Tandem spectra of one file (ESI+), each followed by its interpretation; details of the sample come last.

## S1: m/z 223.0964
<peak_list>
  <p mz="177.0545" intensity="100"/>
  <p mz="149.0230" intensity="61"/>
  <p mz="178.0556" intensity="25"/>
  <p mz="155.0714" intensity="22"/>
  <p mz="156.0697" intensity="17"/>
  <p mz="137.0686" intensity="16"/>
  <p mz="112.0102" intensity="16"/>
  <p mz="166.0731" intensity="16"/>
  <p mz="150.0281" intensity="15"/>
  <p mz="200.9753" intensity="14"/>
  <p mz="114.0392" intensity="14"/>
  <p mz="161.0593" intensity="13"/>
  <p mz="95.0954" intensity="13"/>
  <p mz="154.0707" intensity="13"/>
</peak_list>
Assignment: Likely formula C12H14O4 ([M+H]+, ion C12H15O4+). It comes off at 2.5 min.

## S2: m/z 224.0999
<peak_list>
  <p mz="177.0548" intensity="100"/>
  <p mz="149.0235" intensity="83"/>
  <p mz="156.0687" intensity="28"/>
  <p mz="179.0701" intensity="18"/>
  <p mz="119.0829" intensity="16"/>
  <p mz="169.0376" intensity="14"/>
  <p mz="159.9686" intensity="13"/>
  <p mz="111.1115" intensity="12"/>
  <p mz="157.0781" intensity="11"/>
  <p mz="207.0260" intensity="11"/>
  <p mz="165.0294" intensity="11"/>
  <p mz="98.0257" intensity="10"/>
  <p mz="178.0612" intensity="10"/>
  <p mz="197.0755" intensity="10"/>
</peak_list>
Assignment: Ion formula probably C12H15O4+. The selected precursor is its M+1 isotope peak. It comes off at 2.3 min.

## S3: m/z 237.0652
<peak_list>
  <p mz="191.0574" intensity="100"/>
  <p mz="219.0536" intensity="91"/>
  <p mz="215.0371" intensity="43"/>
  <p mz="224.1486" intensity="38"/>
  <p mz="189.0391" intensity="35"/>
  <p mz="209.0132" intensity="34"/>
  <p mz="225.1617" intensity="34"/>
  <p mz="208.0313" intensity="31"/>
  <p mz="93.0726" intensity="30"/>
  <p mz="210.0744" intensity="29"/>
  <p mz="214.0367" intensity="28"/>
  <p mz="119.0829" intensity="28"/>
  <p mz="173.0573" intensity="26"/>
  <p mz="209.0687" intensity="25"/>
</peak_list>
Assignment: Losses from the precursor: H2O to 219.0536, CO to 209.0687. It comes off at 2.5 min.

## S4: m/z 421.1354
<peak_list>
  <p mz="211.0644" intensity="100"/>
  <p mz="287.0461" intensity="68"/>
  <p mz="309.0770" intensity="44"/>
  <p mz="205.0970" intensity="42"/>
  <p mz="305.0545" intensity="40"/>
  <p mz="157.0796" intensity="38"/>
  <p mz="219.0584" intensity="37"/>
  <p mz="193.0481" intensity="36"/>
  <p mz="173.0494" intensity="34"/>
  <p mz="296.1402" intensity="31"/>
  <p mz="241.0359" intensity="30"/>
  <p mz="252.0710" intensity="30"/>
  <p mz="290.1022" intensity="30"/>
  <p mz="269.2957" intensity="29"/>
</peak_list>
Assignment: No confident match or formula. It comes off at 2.5 min.

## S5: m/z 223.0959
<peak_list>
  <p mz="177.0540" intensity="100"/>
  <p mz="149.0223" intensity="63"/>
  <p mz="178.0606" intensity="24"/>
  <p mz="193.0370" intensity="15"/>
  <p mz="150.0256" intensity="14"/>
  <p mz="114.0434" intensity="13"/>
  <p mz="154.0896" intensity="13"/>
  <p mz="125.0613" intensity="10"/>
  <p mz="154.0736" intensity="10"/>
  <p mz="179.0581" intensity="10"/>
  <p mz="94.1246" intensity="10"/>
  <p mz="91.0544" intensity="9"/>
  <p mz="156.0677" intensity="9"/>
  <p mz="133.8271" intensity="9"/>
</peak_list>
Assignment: Tentatively Diethyl phthalate, CCOC(=O)c1ccccc1C(=O)OCC (C12H14O4, [M+H]+). It comes off at 2.4 min.
Candidates for C12H14O4 [M+H]+, with the chance of each: Diethyl phthalate, CCOC(=O)c1ccccc1C(=O)OCC, p=0.56 | not listed, p=0.44
Peaks: 91.0544 C7H7+ | 149.0223 C8H5O3+ (C4H10O lost) | 177.0540 C10H9O3+ (C2H6O lost)

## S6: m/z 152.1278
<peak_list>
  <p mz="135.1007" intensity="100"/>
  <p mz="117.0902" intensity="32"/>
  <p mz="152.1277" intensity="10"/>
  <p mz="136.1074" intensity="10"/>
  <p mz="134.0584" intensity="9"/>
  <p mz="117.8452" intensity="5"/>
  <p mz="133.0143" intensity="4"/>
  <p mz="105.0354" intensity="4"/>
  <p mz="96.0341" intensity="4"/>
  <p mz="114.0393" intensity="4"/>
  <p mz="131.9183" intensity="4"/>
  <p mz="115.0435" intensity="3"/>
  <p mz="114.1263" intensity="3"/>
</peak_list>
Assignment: Likely formula C6H14O3 ([M+NH4]+, ion C6H18NO3+). This scan alone may not settle the call. It comes off at 2.0 min.
Candidates for C6H14O3 [M+NH4]+, with the chance of each: 1,1'-oxydi-2-propanol, CC(O)COCC(C)O, p=0.12 | 2-(2-Ethoxyethoxy)ethanol, CCOCCOCCO, p=0.09 | not listed, p=0.79
Peaks: 117.0902 C6H13O2+ (H2O + NH3 lost) | 135.1007 C6H15O3+ (NH3 lost) | 152.1277 C6H18NO3+ precursor

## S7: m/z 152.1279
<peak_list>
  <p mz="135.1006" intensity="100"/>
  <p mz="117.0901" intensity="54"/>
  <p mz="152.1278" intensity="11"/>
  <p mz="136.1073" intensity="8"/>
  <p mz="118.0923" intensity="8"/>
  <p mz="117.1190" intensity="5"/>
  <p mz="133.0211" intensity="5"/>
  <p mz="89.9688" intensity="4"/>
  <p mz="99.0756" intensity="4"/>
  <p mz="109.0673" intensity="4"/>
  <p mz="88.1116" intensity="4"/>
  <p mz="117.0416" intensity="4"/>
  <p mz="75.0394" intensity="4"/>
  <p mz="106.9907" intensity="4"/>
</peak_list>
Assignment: Likely formula C6H14O3 ([M+NH4]+, ion C6H18NO3+). Likely class: Organooxygen compounds. It comes off at 2.0 min.
Candidates for C6H14O3 [M+NH4]+, with the chance of each: 1,1'-oxydi-2-propanol, CC(O)COCC(C)O, p=0.17 | poly(propylene glycol) macromolecule, CC(O)COC(C)CO, p=0.12 | 3-(3-hydroxypropoxy)propan-1-ol, OCCCOCCCO, p=0.07 | not listed, p=0.64
Peaks: 117.0901 C6H13O2+ (H2O + NH3 lost) | 135.1006 C6H15O3+ (NH3 lost) | 152.1278 C6H18NO3+ precursor

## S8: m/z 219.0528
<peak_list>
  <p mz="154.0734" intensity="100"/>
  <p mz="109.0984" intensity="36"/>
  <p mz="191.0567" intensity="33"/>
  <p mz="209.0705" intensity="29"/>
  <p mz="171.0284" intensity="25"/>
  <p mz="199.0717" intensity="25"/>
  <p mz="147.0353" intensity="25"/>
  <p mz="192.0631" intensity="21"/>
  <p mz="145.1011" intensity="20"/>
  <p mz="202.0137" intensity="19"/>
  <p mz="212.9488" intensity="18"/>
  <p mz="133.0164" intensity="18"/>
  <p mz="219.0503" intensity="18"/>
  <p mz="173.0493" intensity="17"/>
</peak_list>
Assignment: Losses from the precursor: CO to 191.0567. It comes off at 2.6 min.

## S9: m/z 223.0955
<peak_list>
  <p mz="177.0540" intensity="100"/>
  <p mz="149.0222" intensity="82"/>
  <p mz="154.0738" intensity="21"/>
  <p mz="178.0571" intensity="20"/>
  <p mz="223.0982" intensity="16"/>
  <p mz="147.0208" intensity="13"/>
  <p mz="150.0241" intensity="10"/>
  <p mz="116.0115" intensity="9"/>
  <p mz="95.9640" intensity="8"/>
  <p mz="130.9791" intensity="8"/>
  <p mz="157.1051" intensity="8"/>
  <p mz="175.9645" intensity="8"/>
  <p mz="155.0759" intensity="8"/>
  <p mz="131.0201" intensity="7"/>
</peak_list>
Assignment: Ion formula probably C12H15O4+. It comes off at 2.1 min.
Candidates for C12H14O4 [M+H]+, with the chance of each: Diethyl phthalate, CCOC(=O)c1ccccc1C(=O)OCC, p=0.32 | not listed, p=0.68
Peaks: 149.0222 C8H5O3+ (C4H10O lost) | 177.0540 C10H9O3+ (C2H6O lost) | 223.0982 C12H15O4+ precursor

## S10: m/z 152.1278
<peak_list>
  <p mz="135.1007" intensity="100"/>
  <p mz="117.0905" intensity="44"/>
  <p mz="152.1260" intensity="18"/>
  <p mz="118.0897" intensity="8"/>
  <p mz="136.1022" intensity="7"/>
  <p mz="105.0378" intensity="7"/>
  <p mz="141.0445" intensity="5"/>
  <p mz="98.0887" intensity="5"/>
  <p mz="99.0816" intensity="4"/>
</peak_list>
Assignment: Likely formula C6H14O3 ([M+NH4]+, ion C6H18NO3+). Likely class: Organooxygen compounds. It comes off at 2.0 min.
Candidates for C6H14O3 [M+NH4]+, with the chance of each: 1,1'-oxydi-2-propanol, CC(O)COCC(C)O, p=0.17 | poly(propylene glycol) macromolecule, CC(O)COC(C)CO, p=0.12 | 3-(3-hydroxypropoxy)propan-1-ol, OCCCOCCCO, p=0.07 | not listed, p=0.64
Peaks: 117.0905 C6H13O2+ (H2O + NH3 lost) | 135.1007 C6H15O3+ (NH3 lost)

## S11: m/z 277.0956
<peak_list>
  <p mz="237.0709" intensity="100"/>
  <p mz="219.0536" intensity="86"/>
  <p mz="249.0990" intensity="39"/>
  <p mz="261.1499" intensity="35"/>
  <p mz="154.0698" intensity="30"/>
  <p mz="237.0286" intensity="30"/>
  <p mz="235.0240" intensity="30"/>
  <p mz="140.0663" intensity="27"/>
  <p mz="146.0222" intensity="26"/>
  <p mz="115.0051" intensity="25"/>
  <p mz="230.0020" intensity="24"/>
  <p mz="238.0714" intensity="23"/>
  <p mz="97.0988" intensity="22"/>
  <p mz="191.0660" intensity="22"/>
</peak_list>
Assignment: Losses from the precursor: CO to 249.0990. It comes off at 2.4 min.

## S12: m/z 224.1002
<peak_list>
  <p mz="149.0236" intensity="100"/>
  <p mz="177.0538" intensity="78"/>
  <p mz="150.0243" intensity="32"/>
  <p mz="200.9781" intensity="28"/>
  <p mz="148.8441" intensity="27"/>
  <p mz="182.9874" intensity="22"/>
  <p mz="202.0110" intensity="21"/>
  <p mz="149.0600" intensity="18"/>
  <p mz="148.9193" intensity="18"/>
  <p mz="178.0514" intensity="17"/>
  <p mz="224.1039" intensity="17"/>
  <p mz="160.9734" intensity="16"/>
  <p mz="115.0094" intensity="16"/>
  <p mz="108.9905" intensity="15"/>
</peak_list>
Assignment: Ion formula C12H15O4+; adduct and structure open. The selected precursor is its M+1 isotope peak. It comes off at 2.5 min.

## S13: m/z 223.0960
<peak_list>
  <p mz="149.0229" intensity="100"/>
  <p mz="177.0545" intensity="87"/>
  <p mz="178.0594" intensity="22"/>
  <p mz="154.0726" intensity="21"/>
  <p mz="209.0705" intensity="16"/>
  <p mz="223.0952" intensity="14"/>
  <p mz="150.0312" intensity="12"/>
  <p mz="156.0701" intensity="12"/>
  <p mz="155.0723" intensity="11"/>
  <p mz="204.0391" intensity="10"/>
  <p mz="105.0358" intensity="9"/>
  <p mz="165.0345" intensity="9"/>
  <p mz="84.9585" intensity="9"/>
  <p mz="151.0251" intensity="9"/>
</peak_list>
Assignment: Tentatively Diethyl phthalate, CCOC(=O)c1ccccc1C(=O)OCC (C12H14O4, [M+H]+). It comes off at 2.4 min.
Candidates for C12H14O4 [M+H]+, with the chance of each: Diethyl phthalate, CCOC(=O)c1ccccc1C(=O)OCC, p=0.56 | not listed, p=0.44
Peaks: 149.0229 C8H5O3+ (C4H10O lost) | 177.0545 C10H9O3+ (C2H6O lost) | 223.0952 C12H15O4+ precursor

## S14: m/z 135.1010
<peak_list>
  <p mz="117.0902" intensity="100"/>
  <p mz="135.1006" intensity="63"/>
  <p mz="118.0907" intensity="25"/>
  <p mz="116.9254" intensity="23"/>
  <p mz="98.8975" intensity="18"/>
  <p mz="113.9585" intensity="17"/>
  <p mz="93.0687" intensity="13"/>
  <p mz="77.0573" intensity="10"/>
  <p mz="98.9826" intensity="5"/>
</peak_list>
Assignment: Likely formula C6H14O3 ([M+H]+, ion C6H15O3+). Likely class: Organooxygen compounds. This scan alone may not settle the call. It comes off at 2.6 min.
Candidates for C6H14O3 [M+H]+, with the chance of each: 3-(3-hydroxypropoxy)propan-1-ol, OCCCOCCCO, p=0.07 | poly(propylene glycol) macromolecule, CC(O)COC(C)CO, p=0.04 | 2-(1-hydroxypropan-2-yloxy)propan-1-ol, CC(CO)OC(C)CO, p=0.04 | not listed, p=0.85
Peaks: 117.0902 C6H13O2+ (H2O lost) | 135.1006 C6H15O3+ precursor

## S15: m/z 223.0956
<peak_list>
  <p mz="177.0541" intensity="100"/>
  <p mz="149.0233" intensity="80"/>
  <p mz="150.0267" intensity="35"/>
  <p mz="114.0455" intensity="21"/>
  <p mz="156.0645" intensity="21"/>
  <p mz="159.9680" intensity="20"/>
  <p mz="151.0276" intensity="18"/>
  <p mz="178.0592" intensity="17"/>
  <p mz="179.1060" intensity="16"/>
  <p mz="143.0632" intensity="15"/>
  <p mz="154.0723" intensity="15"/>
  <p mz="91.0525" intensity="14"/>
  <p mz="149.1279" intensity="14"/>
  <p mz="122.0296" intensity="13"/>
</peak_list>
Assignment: Tentatively Diethyl phthalate, CCOC(=O)c1ccccc1C(=O)OCC (C12H14O4, [M+H]+). It comes off at 2.5 min.

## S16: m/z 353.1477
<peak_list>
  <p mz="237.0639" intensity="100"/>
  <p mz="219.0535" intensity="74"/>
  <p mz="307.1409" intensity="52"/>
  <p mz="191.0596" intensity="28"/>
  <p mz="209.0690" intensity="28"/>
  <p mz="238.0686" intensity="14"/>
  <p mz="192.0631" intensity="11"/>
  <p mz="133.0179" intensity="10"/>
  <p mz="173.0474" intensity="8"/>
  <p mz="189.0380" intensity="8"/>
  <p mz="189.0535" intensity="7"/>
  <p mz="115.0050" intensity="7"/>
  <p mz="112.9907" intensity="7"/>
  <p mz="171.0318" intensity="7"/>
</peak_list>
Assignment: Ion formula probably C20H21N2O4+. It comes off at 2.6 min.
Peaks: 189.0535 C11H9O3+ | 191.0596 C13H7N2+ | 209.0690 C13H9N2O+ | 237.0639 C14H9N2O2+

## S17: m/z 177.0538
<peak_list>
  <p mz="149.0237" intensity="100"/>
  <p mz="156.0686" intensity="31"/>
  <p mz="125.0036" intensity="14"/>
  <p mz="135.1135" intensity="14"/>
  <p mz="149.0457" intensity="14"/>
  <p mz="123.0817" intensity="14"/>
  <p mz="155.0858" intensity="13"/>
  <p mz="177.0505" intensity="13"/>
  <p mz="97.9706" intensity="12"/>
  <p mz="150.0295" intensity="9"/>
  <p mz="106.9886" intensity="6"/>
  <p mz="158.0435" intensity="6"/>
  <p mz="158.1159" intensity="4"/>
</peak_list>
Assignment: Ion formula probably C10H9O3+. Possibly formed in the source. It comes off at 2.0 min.

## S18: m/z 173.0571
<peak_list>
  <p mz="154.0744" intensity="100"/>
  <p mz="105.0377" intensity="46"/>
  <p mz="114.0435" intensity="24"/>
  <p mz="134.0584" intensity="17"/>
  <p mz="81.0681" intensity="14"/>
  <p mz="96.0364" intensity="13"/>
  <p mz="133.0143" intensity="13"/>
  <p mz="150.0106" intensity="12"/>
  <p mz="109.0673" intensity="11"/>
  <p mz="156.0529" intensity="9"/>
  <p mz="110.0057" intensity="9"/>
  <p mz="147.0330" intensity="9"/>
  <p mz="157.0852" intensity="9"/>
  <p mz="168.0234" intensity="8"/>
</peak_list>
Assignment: Ion formula probably C6H14KO3+. Another ion of the same compound would help confirm this. Much of the strong signal is not assigned to this ion. It comes off at 1.9 min.

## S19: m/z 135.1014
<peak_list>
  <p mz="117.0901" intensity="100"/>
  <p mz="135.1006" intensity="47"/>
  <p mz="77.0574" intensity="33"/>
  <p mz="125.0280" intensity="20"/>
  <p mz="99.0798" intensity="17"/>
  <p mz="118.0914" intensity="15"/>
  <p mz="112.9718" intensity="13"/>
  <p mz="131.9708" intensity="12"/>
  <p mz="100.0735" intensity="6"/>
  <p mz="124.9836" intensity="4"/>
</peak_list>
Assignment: Ion formula C6H15O3+; adduct and structure open. This scan alone may not settle the call. It comes off at 2.0 min.
Peaks: 99.0798 C6H11O+ (2 H2O lost) | 117.0901 C6H13O2+ (H2O lost) | 135.1006 C6H15O3+ precursor

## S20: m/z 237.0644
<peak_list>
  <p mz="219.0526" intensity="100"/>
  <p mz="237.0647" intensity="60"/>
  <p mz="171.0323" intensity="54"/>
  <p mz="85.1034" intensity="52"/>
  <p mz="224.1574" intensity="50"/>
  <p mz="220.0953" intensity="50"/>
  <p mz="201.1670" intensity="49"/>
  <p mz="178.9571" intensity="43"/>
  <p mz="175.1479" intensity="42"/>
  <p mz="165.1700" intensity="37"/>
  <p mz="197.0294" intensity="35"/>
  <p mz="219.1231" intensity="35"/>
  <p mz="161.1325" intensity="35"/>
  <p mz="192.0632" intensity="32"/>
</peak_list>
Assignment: Losses from the precursor: H2O to 219.0526. It comes off at 2.3 min.

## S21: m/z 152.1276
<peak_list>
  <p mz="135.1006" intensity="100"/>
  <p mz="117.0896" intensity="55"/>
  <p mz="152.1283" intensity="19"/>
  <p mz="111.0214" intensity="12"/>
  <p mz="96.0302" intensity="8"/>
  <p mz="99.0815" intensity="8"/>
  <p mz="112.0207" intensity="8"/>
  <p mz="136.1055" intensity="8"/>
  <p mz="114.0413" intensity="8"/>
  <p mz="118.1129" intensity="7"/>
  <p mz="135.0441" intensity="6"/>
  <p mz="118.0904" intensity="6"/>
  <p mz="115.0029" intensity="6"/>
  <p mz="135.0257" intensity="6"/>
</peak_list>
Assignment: Likely formula C6H14O3 ([M+NH4]+, ion C6H18NO3+). Likely class: Organooxygen compounds. It comes off at 2.5 min.
Candidates for C6H14O3 [M+NH4]+, with the chance of each: 1,1'-oxydi-2-propanol, CC(O)COCC(C)O, p=0.17 | poly(propylene glycol) macromolecule, CC(O)COC(C)CO, p=0.12 | 3-(3-hydroxypropoxy)propan-1-ol, OCCCOCCCO, p=0.07 | not listed, p=0.64
Peaks: 99.0815 C6H11O+ (2 H2O + NH3 lost) | 117.0896 C6H13O2+ (H2O + NH3 lost) | 135.1006 C6H15O3+ (NH3 lost) | 152.1283 C6H18NO3+ precursor

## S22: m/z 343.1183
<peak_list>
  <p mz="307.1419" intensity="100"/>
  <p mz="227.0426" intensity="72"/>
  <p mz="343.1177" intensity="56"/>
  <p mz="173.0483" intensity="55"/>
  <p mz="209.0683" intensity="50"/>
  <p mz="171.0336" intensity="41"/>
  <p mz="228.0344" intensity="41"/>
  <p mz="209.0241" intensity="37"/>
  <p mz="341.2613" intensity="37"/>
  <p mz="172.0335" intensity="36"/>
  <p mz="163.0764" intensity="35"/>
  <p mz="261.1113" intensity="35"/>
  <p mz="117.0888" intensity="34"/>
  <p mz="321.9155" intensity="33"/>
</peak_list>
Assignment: Losses from the precursor: HCl to 307.1419. It comes off at 2.4 min.

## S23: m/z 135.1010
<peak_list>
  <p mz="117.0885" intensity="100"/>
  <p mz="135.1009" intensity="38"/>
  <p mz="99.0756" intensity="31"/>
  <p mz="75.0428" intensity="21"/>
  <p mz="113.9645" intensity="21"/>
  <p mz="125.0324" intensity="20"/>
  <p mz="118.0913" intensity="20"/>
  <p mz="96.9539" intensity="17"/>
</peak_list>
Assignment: Ion formula C6H15O3+; adduct and structure open. This scan alone may not settle the call. It comes off at 2.5 min.

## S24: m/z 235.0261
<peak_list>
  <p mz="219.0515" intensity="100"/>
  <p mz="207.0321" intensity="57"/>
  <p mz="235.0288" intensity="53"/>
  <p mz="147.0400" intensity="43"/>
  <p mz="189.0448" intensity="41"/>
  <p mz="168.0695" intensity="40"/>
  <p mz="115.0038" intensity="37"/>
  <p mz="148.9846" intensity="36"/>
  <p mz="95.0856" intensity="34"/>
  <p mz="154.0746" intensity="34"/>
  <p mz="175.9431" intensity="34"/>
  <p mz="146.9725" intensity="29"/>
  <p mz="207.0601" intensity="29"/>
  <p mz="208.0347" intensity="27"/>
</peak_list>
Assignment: Losses from the precursor: CO to 207.0321. Low-mass fragments fit 95.0856 C7H11+. It comes off at 2.2 min.

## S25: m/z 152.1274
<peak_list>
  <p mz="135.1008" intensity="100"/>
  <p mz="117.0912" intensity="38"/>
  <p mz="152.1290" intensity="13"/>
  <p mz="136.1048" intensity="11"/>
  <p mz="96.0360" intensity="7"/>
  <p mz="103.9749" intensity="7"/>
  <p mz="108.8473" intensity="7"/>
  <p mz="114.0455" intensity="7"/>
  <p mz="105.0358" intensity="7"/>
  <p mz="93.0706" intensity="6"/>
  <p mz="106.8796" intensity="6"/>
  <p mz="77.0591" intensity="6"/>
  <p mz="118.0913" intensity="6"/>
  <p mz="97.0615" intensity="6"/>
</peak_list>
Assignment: Likely formula C6H14O3 ([M+NH4]+, ion C6H18NO3+). Likely class: Organooxygen compounds. It comes off at 2.6 min.
Candidates for C6H14O3 [M+NH4]+, with the chance of each: 1,1'-oxydi-2-propanol, CC(O)COCC(C)O, p=0.17 | poly(propylene glycol) macromolecule, CC(O)COC(C)CO, p=0.12 | 3-(3-hydroxypropoxy)propan-1-ol, OCCCOCCCO, p=0.07 | not listed, p=0.64
Peaks: 77.0591 C3H9O2+ (C3H9NO lost) | 117.0912 C6H13O2+ (H2O + NH3 lost) | 135.1008 C6H15O3+ (NH3 lost) | 152.1290 C6H18NO3+ precursor

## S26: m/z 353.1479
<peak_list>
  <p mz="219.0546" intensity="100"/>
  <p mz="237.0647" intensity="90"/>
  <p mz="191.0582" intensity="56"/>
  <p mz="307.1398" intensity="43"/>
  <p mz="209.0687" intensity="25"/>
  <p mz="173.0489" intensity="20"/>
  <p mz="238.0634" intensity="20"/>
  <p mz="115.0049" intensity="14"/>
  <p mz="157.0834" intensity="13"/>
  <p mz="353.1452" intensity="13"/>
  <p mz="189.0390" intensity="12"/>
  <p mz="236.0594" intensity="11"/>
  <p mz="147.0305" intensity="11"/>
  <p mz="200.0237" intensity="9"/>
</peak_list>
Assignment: Ion formula probably C20H21N2O4+. It comes off at 2.5 min.
Peaks: 237.0647 C14H9N2O2+ | 353.1452 C20H21N2O4+ precursor

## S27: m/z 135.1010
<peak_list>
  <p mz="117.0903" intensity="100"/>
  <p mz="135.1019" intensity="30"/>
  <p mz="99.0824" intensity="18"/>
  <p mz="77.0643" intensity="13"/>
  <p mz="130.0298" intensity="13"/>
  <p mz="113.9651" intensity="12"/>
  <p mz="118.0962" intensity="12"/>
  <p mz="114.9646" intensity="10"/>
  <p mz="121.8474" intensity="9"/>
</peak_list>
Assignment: Ion formula probably C6H15O3+. This scan alone may not settle the call. It comes off at 2.0 min.
Peaks: 117.0903 C6H13O2+ (H2O lost) | 135.1019 C6H15O3+ precursor

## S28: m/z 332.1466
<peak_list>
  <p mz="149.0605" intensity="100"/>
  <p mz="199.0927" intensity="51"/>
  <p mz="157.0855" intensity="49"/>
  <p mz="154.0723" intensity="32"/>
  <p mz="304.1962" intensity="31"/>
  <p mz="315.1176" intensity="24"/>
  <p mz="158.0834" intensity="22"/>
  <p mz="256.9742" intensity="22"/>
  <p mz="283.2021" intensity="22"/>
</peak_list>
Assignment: Formula candidates: C13H22N3O7+ (72% of fragment height). Losses from the precursor: NH3 to 315.1176. It comes off at 2.5 min.

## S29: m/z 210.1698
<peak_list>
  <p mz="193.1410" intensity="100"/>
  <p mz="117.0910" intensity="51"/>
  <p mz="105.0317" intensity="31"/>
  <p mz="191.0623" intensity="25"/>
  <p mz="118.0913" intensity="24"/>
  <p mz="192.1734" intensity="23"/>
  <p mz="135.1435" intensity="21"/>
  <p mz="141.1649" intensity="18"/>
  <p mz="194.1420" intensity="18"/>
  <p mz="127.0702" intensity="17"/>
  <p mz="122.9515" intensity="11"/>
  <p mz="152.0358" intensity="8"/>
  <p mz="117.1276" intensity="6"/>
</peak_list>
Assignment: Low-mass fragments fit 141.1649 C10H21+, 117.1276 C7H17O+. It comes off at 2.4 min.

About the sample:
Organism listed for the study: Homo sapiens
Acquired on: maXis
Material: personal beauty product
Method: UPLC-Q-TOF maXis positive mode
Study: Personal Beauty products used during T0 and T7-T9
